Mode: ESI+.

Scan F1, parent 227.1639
100.1115 15
133.1004 13 C10H13+ (C3H10O3 lost)
135.1166 7 C10H15+ (C3H8O3 lost)
149.1318 39 C11H17+ (C2H6O3 lost)
151.1112 10 C10H15O+ (C3H8O2 lost)
163.1479 22 C12H19+ (CH2O2 + H2O lost)
173.1317 17 C13H17+ (3 H2O lost)
191.1430 41 C13H19O+ (2 H2O lost)
209.1523 100 C13H21O2+ (H2O lost)
227.1626 21 C13H23O3+ precursor
-> C13H23O3+; most likely C13H22O3 as [M+H]+. No structure assigned. RT = 6.8 min.
Chance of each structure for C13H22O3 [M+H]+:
  0.16 Boscialin, CC(=O)C=CC1(O)C(C)CC(O)CC1(C)C
  0.03 4-(1,2-dihydroxy-2,6,6-trimethylcyclohexyl)but-3-en-2-one, CC(=O)C=CC1(O)C(C)(C)CCCC1(C)O
  0.81 none of these

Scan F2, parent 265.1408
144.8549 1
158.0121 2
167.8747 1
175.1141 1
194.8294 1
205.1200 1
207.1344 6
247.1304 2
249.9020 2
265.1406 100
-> Best ion formula, uncertain: C13H22NaO4+. RT = 6.5 min

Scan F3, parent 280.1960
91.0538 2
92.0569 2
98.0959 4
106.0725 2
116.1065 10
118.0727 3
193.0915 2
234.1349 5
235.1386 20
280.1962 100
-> Neutral losses: C2H7N to 235.1386. RT = 6.4 min

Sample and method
Mass spectrometer: Q Exactive
This injection: run type: blank
Data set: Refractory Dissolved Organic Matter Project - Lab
